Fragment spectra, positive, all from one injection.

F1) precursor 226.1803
81.0701: 221 "C6H9+"
83.0857: 158 "C6H11+"
84.9598: 524
93.0701: 73 "C7H9+"
95.0855: 145 "C7H11+"
97.1013: 126 "C7H13+"
102.9702: 67
107.0855: 143 "C8H11+"
121.1013: 147 "C9H13+"
124.1122: 72 "C8H14N+"
143.9969: 379
161.9697: 57
162.0075: 814
163.1482: 261 "C12H19+ (CH5NO2 lost)"
173.1329: 94 "C13H17+ (2 H2O + NH3 lost)"
180.0181: 66
180.1747: 666 "C12H22N+ (CH2O2 lost)"
181.1585: 108 "C12H21O+ (CH3NO lost)"
185.0238: 58
198.1854: 106 "C12H24NO+ (CO lost)"
208.1693: 101 "C13H22NO+ (H2O lost)"
226.1803: 1000 "precursor"
Best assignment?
Tentative composition C13H24NO2+. It comes off at 3.7 min.

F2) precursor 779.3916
91.9126: 22
264.1687: 52 "C12H23N3NaO2+"
281.0317: 14
324.1543: 20
357.8995: 18
381.1744: 21
410.9863: 15
423.2230: 58
450.2318: 17
480.2426: 378
544.7114: 17
593.3245: 192
659.9089: 18
666.3074: 201
704.4879: 20
761.1254: 15
779.3910: 1000 "precursor"
Best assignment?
Tentative composition C33H56N8NaO12+. Another ion of the same compound would help confirm this. It comes off at 2.7 min.

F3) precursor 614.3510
86.0601: 251 "C4H8NO+"
86.0965: 239 "C5H12N+"
129.1022: 429 "C6H13N2O+"
143.1178: 83 "C7H15N2O+"
157.0972: 255 "C7H13N2O2+"
171.1127: 91 "C8H15N2O2+"
174.1238: 100 "C7H16N3O2+"
189.0869: 1000 "C7H13N2O4+"
197.1648: 359 "C11H21N2O+"
211.1441: 194 "C11H19N2O2+"
214.1186: 124 "C9H16N3O3+"
225.1598: 317 "C12H21N2O2+"
228.1342: 160 "C10H18N3O3+"
256.1653: 87 "C12H22N3O3+"
285.1917: 120 "C13H25N4O3+"
299.2074: 276 "C14H27N4O3+"
313.1865: 350
324.2280: 177 "C17H30N3O3+"
327.2025: 447
381.2499: 133
398.2763: 644
426.2711: 521
What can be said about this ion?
C27H48N7O9+; most likely C27H47N7O9 as [M+H]+. No structure assigned. It comes off at 2.2 min.

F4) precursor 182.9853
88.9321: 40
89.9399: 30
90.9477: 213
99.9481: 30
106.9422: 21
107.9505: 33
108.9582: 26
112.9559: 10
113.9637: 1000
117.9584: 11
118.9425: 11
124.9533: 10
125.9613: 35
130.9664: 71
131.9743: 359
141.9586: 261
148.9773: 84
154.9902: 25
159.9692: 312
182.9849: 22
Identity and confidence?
Likely inorganic or metal-containing ion. It comes off at 3.8 min.

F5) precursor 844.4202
86.0601: 161 "C4H8NO+"
86.0966: 82 "C5H12N+"
120.0808: 87 "C8H10N+"
127.0864: 122 "C6H11N2O+"
143.0816: 101 "C6H11N2O2+"
155.0815: 335 "C7H11N2O2+"
171.0764: 391 "C7H11N2O3+"
177.1020: 68 "C10H13N2O+"
185.0919: 49 "C8H13N2O3+"
188.1030: 191 "C7H14N3O3+"
203.1026: 966 "C8H15N2O4+"
228.0977: 50 "C9H14N3O4+"
242.1134: 128 "C10H16N3O4+"
245.1638: 50
256.1648: 87 "C12H22N3O3+"
260.1240: 277 "C10H18N3O5+"
284.1611: 84
357.1771: 1000
373.1724: 71
460.2562: 118
488.2495: 76
640.3313: 147
Best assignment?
Tentative composition C39H58N9O12+. It comes off at 2.6 min.

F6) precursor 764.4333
127.0866: 553 "C6H11N2O+"
155.0815: 674 "C7H11N2O2+"
183.1493: 405 "C10H19N2O+"
195.1495: 185 "C11H19N2O+"
208.1076: 117 "C10H14N3O2+"
212.1031: 167 "C9H14N3O3+"
215.1391: 360 "C10H19N2O3+"
223.1447: 95 "C12H19N2O2+"
226.1186: 169 "C10H16N3O3+"
229.1548: 156 "C11H21N2O3+"
268.1658: 117 "C13H22N3O3+"
272.1607: 207
283.1399: 201
294.1812: 100 "C15H24N3O3+"
351.2023: 200
465.2817: 144
482.2967: 185
493.2762: 265
539.3133: 108
550.2985: 241 "C25H40N7O7+"
742.8127: 91
764.4309: 1000 "precursor"
Identity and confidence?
Tentative composition C35H58N9O10+. It comes off at 2.4 min.
Candidates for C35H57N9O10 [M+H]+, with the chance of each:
CCC(C)C(NC(=O)C1CCCN1C(=O)CNC(=O)C(C)NC(=O)C1CCCN1C(=O)CN)C(=O)NCC(=O)N1CCCC1C(=O)NC(C(=O)O)C(C)C, p=0.19
CC(C)CC(NC(=O)C1CCCN1C(=O)CNC(=O)C(C)NC(=O)C1CCCN1C(=O)CN)C(=O)NCC(=O)N1CCCC1C(=O)NC(C(=O)O)C(C)C (in silico), p=0.07
not listed, p=0.74

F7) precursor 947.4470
86.0601: 527 "C4H8NO+"
86.0966: 176 "C5H12N+"
120.0807: 105 "C8H10N+"
143.0815: 224 "C6H11N2O2+"
159.0765: 55 "C6H11N2O3+"
171.0764: 1000 "C7H11N2O3+"
188.1031: 201 "C7H14N3O3+"
189.0869: 763 "C7H13N2O4+"
228.0981: 64 "C9H14N3O4+"
244.1292: 70 "C10H18N3O4+"
254.1136: 241 "C11H16N3O4+"
256.1656: 91 "C12H22N3O3+"
272.1238: 255 "C11H18N3O5+"
284.1602: 284 "C13H22N3O4+"
460.2567: 77
472.2403: 275
527.2798: 57
537.2646: 69
555.2791: 83
741.3553: 167
743.3593: 107
759.3674: 126
What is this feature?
Tentatively CC(C)CC(NC(=O)CNC(=O)C1CC(O)CN1C(=O)C(NC(=O)CNC(=O)C1CC(O)CN1C(=O)C(Cc1ccccc1)NC(=O)CN)C(C)O)C(=O)N1CC(O)CC1C(=O)NCC(=O)O or a related isomer (C42H62N10O15, [M+H]+). Class: Carboxylic acids and derivatives. It comes off at 2.2 min.
Candidates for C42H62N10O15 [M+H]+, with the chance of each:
CC(C)CC(NC(=O)CNC(=O)C1CC(O)CN1C(=O)C(NC(=O)CNC(=O)C1CC(O)CN1C(=O)C(Cc1ccccc1)NC(=O)CN)C(C)O)C(=O)N1CC(O)CC1C(=O)NCC(=O)O, p=0.56
not listed, p=0.44

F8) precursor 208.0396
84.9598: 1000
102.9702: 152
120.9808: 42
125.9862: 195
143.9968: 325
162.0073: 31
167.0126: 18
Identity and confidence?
Likely calcium adduct ion: CaC7H10N3O2+. It comes off at 3.5 min.

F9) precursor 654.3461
86.0602: 465 "C4H8NO+"
86.0965: 603 "C5H12N+"
91.9104: 32
143.0815: 318 "C6H11N2O2+"
143.1179: 67 "C7H15N2O+"
171.0764: 1000 "C7H11N2O3+"
171.1125: 87 "C8H15N2O2+"
188.1033: 31
203.1390: 185 "C9H19N2O3+"
254.1504: 70 "C12H20N3O3+"
256.1653: 291 "C12H22N3O3+"
282.1446: 85 "C13H20N3O4+"
284.1601: 393 "C13H22N3O4+"
349.1870: 53
373.2084: 824
395.1931: 207 "C18H27N4O6+"
424.2189: 224
452.2139: 582 "C20H30N5O7+"
471.8666: 22
481.8205: 18
537.2991: 26
565.2955: 30
Annotation?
C29H48N7O10+; most likely C29H47N7O10 as [M+H]+. No structure assigned. Class: Polypeptides. It comes off at 2.6 min.

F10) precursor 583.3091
86.0602: 588 "C4H8NO+"
86.0965: 164 "C5H12N+"
132.1018: 25
143.0815: 193 "C6H11N2O2+"
143.1177: 20
171.0765: 350 "C7H11N2O3+"
189.0872: 27
189.1234: 74 "C8H17N2O3+"
254.1497: 27
256.1652: 17
282.1446: 21
284.1596: 20
302.1708: 1000 "C13H24N3O5+"
395.1931: 40
415.2528: 19
424.2188: 29
452.2146: 41 "C20H30N5O7+"
Annotation?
Tentative composition C26H43N6O9+. It comes off at 2.7 min.

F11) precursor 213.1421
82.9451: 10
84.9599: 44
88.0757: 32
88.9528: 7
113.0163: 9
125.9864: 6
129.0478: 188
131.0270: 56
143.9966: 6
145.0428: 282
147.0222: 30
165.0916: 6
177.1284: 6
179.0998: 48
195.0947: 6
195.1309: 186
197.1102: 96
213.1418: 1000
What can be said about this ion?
Neutral losses: H2O to 195.1309. It comes off at 3.1 min.

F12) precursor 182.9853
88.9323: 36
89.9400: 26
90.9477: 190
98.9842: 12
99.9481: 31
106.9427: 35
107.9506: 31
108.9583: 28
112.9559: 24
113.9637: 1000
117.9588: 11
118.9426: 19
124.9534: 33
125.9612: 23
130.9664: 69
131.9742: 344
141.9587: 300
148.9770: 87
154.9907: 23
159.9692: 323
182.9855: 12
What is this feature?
Likely inorganic or metal-containing ion. It comes off at 2.7 min.

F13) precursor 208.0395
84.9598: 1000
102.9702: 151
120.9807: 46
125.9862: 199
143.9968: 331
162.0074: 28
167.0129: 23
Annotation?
Likely calcium adduct ion: CaC7H10N3O2+. It comes off at 3.9 min.

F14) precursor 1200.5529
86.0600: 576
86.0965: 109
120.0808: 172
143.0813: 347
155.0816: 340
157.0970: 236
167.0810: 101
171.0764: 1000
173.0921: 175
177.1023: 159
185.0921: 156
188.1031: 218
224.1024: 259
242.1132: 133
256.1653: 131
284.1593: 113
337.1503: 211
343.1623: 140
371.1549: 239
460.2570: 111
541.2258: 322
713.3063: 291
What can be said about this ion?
Low-mass fragments fit 173.0921 C7H13N2O3+, 171.0764 C7H11N2O3+, 157.0970 C7H13N2O2+, 155.0816 C7H11N2O2+, 143.0813 C6H11N2O2+, 120.0808 C8H10N+, 86.0965 C5H12N+, 86.0600 C4H8NO+. Often a marker: 120.0808 (phenylalanine immonium); isomers are possible. It comes off at 2.5 min.

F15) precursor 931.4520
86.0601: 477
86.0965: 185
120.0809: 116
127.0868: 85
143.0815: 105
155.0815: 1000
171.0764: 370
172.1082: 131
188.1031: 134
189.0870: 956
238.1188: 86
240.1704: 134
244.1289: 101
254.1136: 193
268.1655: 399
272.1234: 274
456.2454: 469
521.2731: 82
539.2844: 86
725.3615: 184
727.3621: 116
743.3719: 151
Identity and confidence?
Low-mass fragments fit 172.1082 C7H14N3O2+, 171.0764 C7H11N2O3+, 155.0815 C7H11N2O2+, 143.0815 C6H11N2O2+, 127.0868 C6H11N2O+, 120.0809 C8H10N+, 86.0965 C5H12N+, 86.0601 C4H8NO+. Often a marker: 86.0965 (leucine or isoleucine immonium); isomers are possible. It comes off at 2.4 min.

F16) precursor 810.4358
86.0601: 170 "C4H8NO+"
86.0966: 43 "C5H12N+"
114.0549: 59 "C5H8NO2+"
127.0864: 291 "C6H11N2O+"
143.0814: 46 "C6H11N2O2+"
155.0815: 196 "C7H11N2O2+"
157.0973: 108 "C7H13N2O2+"
168.1779: 31
171.0759: 240 "C7H11N2O3+"
185.0924: 121 "C8H13N2O3+"
211.1083: 106 "C10H15N2O3+"
242.1137: 45 "C10H16N3O4+"
268.1302: 189
276.1551: 42 "C11H22N3O5+"
337.1497: 42
373.2083: 149
527.2437: 42
543.2750: 275
622.3230: 42
640.3311: 1000
746.9833: 29
810.4374: 474 "precursor"
What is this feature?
Tentative composition C36H60N9O12+. Another ion of the same compound would help confirm this. It comes off at 2.3 min.

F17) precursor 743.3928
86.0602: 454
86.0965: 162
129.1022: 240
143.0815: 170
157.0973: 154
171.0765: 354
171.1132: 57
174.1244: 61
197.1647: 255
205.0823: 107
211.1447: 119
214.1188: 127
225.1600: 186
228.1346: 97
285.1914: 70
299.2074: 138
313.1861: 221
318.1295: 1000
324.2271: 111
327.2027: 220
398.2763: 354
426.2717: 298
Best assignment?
Low-mass fragments fit 171.1132 C8H15N2O2+, 171.0765 C7H11N2O3+, 157.0973 C7H13N2O2+, 143.0815 C6H11N2O2+, 129.1022 C6H13N2O+, 86.0965 C5H12N+, 86.0602 C4H8NO+. Often a marker: 86.0965 (leucine or isoleucine immonium); isomers are possible. It comes off at 2.2 min.

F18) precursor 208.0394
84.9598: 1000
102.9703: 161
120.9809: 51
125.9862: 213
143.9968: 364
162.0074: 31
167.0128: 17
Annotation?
Likely calcium adduct ion: CaC7H10N3O2+. It comes off at 2.7 min.

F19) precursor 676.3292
78.9541: 41
87.9772: 50
91.9109: 55
121.0523: 41 "C7H7NO+•"
137.0476: 45 "C7H7NO2+•"
492.2062: 232
605.2878: 197
676.3273: 1000 "precursor"
What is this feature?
C29H47N7NaO10+; most likely C29H47N7O10 as [M+Na]+. No structure assigned. Another ion of the same compound would help confirm this. It comes off at 2.6 min.

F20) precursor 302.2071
75.0555: 115 "C2H7N2O+"
86.0965: 423 "C5H12N+"
132.1018: 95 "C6H14NO2+"
143.1178: 1000 "C7H15N2O+"
171.1128: 201 "C8H15N2O2+"
189.1234: 11
What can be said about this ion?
Tentatively Gly-Leu-Ile, CCC(C)C(NC(=O)C(CC(C)C)NC(=O)CN)C(=O)O or a related isomer (C14H27N3O4, [M+H]+). It comes off at 2.2 min.
Candidates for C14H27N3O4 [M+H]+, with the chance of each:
Gly-Ile-Ile, CCC(C)C(NC(=O)C(NC(=O)CN)C(C)CC)C(=O)O, p=0.17
Gly-Leu-Ile, CCC(C)C(NC(=O)C(CC(C)C)NC(=O)CN)C(=O)O, p=0.05
Gly-Ile-Leu, CCC(C)C(NC(=O)CN)C(=O)NC(CC(C)C)C(=O)O, p=0.04
not listed, p=0.74

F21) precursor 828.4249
86.0967: 57 "C5H12N+"
120.0809: 66 "C8H10N+"
127.0865: 181 "C6H11N2O+"
155.0816: 684 "C7H11N2O2+"
172.1082: 205 "C7H14N3O2+"
177.1027: 47 "C10H13N2O+"
203.1025: 962 "C8H15N2O4+"
212.1031: 56 "C9H14N3O3+"
240.1703: 78 "C12H22N3O2+"
242.1137: 107 "C10H16N3O4+"
245.1650: 53 "C15H21N2O+"
260.1241: 242 "C10H18N3O5+"
268.1651: 92 "C13H22N3O3+"
297.1900: 36
325.1863: 40
331.1760: 39
357.1769: 1000
359.1733: 40 "C19H19N8+"
444.2603: 123
472.2540: 112
624.3354: 165
828.4230: 53 "precursor"
Annotation?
C39H58N9O11+; most likely C39H57N9O11 as [M+H]+. No structure assigned. Class: Polypeptides. It comes off at 2.7 min.

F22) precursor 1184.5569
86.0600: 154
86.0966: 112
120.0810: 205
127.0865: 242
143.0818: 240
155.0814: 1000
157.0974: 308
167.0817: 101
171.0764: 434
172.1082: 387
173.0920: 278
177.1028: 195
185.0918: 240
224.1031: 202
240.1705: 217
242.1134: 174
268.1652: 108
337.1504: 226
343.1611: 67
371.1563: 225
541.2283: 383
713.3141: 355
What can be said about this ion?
Low-mass fragments fit 173.0920 C7H13N2O3+, 172.1082 C7H14N3O2+, 171.0764 C7H11N2O3+, 167.0817 C8H11N2O2+, 157.0974 C7H13N2O2+, 155.0814 C7H11N2O2+, 143.0818 C6H11N2O2+, 127.0865 C6H11N2O+, 120.0810 C8H10N+, 86.0966 C5H12N+, 86.0600 C4H8NO+. Often a marker: 120.0810 (phenylalanine immonium); isomers are possible. It comes off at 2.6 min.

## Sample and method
Instrument: Q Exactive
Study design: Interaction between Pseudomonas sp. 1606 and Bacillus velezensis FZB42 grown on solid KB medium. Monocultures, co-cultures with FZB42 and mutants, and interaction areas were sampled at 24 h and 48 h.
Preparation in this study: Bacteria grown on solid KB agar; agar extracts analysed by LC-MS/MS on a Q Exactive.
Medium: KB agar
Run type: medium control
Study: Pseud Bac interaction
MassIVE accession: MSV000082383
